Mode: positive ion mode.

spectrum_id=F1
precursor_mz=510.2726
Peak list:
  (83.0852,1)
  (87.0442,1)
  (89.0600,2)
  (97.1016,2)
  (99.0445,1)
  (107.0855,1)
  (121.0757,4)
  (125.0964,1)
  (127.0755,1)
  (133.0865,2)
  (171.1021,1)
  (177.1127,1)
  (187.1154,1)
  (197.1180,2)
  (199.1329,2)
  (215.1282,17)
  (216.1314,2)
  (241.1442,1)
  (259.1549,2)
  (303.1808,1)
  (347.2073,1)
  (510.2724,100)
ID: Low-mass fragments fit 171.1021 C9H15O3+, 133.0865 C6H13O3+, 125.0964 C8H13O+, 121.0757 C7H9N2+, 99.0445 C5H7O2+, 97.1016 C7H13+, 89.0600 C4H9O2+. No formula scored well. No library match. Eluted at 13.3 min.

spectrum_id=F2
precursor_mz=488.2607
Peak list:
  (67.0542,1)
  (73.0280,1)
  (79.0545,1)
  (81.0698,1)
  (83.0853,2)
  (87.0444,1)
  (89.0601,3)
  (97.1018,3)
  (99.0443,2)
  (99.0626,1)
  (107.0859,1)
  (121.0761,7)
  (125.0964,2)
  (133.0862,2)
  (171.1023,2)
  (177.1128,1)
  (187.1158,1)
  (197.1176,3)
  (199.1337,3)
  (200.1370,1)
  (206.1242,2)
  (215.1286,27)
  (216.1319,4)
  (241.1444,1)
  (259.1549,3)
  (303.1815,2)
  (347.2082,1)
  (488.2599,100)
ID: Low-mass fragments fit 171.1023 C9H15O3+, 133.0862 C6H13O3+, 125.0964 C8H13O+, 121.0761 C7H9N2+, 99.0443 C5H7O2+, 97.1018 C7H13+, 89.0601 C4H9O2+, 83.0853 C6H11+. No formula scored well. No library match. Eluted at 13.3 min.

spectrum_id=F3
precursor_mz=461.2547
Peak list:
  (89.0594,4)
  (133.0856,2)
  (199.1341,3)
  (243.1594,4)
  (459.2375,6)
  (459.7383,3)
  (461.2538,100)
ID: Ion C26H37O7+, likely [M+H]+ of C26H36O7; structure open. Eluted at 12.7 min.
Peaks:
199.1341: C11H19O3+
243.1594: C13H23O4+
461.2538: precursor

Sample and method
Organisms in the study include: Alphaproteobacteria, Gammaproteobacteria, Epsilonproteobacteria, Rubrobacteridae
Instrument: maXis
Extract: acetone extract of biomass
Method: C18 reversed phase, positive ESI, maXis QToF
Material: bacterial cells
Data set: A metabolomics toolbox to assess and compare the metabolic potential of unexplored recalcitrant bacteria
Repository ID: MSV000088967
